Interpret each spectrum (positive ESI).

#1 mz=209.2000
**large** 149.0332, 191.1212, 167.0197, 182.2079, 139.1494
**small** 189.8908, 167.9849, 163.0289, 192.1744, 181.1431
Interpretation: Ion formula probably C13H25N2+. A better scan would help confirm this. Some main peaks are unassigned, so the spectrum may be mixed. It comes off at 1673 s.

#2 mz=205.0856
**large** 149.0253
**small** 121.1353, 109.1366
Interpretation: Ion formula probably C12H13O3+. Some main peaks are unassigned, so the spectrum may be mixed. It comes off at 1702 s.

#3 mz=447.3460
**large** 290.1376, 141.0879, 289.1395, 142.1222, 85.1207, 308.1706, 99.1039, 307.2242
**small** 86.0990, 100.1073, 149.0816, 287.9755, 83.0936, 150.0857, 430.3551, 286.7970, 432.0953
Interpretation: Ion formula probably C28H47O4+. A better scan would help confirm this. Some main peaks are unassigned, so the spectrum may be mixed. It comes off at 1734 s.

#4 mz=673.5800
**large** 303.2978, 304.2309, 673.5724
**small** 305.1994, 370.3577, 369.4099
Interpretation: Ion formula probably C45H76NaO2+. The selected precursor is its M+2 isotope peak. It comes off at 1702 s.

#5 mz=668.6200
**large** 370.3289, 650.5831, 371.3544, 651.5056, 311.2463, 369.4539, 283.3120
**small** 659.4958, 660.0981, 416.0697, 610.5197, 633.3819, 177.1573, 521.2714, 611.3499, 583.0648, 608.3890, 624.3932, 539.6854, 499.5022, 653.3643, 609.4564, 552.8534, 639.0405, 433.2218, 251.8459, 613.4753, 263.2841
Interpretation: Ion formula probably C41H82NO5+. A better scan would help confirm this. It comes off at 1708 s.

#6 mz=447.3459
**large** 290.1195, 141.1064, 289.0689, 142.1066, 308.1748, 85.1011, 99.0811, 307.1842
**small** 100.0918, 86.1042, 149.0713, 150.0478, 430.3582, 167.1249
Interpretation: Ion formula probably C28H47O4+. A better scan would help confirm this. Some main peaks are unassigned, so the spectrum may be mixed. It comes off at 1687 s.

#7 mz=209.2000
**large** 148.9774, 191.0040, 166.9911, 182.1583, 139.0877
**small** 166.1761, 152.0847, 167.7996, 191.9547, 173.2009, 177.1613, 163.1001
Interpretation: Ion formula probably C13H25N2+. A better scan would help confirm this. Some main peaks are unassigned, so the spectrum may be mixed. It comes off at 1716 s.

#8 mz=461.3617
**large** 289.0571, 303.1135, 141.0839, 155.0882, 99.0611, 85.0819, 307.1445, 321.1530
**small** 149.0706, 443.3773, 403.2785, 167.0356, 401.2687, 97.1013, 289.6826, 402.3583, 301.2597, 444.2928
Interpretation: The ion is C29H49O4+. A better scan would help confirm this. Some main peaks are unassigned, so the spectrum may be mixed. It comes off at 1644 s.

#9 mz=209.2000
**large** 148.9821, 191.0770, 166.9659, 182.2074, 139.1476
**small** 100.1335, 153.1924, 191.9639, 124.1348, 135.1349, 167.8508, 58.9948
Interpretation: Ion formula probably C13H25N2+. A better scan would help confirm this. Some main peaks are unassigned, so the spectrum may be mixed. It comes off at 1648 s.

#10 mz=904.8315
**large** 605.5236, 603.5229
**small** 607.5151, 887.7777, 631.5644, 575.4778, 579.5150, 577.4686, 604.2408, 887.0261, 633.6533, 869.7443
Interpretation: The ion is C57H110NO6+. A better scan would help confirm this. Some main peaks are unassigned, so the spectrum may be mixed. It comes off at 1718 s.

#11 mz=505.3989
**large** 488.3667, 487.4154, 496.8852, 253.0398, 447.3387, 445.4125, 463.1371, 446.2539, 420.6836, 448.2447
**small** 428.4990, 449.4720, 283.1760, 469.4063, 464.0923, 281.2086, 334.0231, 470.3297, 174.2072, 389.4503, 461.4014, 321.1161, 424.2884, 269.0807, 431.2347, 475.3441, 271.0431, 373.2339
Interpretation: Ion formula probably C30H53N2O4+. A better scan would help confirm this. It comes off at 1689 s.

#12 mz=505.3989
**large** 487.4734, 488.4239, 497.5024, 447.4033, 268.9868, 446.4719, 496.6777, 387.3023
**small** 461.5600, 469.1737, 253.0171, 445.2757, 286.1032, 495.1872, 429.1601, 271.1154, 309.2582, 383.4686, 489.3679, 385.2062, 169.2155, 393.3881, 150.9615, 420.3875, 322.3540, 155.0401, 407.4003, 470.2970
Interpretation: Ion formula probably C30H53N2O4+. A better scan would help confirm this. It comes off at 1711 s.

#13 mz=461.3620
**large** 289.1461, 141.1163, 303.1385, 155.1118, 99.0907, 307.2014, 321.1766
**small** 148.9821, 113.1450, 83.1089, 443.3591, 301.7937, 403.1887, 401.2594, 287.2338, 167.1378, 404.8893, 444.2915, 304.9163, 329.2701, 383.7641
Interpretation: Ion formula probably C29H49O4+. This ion alone may not settle the call. Some main peaks are unassigned, so the spectrum may be mixed. It comes off at 1676 s.

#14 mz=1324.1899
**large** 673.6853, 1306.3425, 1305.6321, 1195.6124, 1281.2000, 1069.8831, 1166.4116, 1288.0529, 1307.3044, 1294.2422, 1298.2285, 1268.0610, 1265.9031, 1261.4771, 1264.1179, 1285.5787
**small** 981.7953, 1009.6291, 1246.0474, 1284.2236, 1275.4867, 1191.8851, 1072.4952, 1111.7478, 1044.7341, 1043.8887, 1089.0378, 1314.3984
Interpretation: Ion formula probably C90H156NaO4+. This ion alone may not settle the call. It comes off at 1739 s.

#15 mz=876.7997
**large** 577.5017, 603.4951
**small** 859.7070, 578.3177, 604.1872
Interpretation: Ion formula probably C55H106NO6+. A better scan would help confirm this. It comes off at 1681 s.

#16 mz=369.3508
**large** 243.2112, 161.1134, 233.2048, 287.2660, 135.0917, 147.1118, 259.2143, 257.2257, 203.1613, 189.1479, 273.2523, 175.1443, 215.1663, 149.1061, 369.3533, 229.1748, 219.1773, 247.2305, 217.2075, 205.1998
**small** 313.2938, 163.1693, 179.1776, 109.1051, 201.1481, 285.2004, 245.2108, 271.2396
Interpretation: Ion formula probably C27H45+. Some main peaks are unassigned, so the spectrum may be mixed. It comes off at 1666 s.

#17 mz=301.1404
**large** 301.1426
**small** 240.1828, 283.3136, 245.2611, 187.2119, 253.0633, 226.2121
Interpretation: Ion formula probably C16H22NaO4+. A better scan would help confirm this. It comes off at 1650 s.

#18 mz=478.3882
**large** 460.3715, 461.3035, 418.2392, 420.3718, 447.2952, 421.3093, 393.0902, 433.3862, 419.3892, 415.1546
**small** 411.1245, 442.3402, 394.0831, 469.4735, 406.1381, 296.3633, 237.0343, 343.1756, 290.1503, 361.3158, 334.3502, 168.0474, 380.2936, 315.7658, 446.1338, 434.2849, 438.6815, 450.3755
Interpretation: Ion formula probably C29H52NO4+. Some main peaks are unassigned, so the spectrum may be mixed. It comes off at 1730 s.

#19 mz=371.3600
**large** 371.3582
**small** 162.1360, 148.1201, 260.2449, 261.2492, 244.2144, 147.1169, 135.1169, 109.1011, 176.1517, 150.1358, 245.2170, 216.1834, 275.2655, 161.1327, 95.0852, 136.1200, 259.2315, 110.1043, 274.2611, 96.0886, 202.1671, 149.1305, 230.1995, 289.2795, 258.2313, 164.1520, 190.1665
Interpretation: Small ions: 161.1327 C12H17+, 147.1169 C11H15+, 135.1169 C10H15+, 109.1011 C8H13+, 95.0852 C7H11+. Formula: undetermined. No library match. It comes off at 1707 s.

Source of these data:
Acquired on: LTQ Velos ETD
Preparation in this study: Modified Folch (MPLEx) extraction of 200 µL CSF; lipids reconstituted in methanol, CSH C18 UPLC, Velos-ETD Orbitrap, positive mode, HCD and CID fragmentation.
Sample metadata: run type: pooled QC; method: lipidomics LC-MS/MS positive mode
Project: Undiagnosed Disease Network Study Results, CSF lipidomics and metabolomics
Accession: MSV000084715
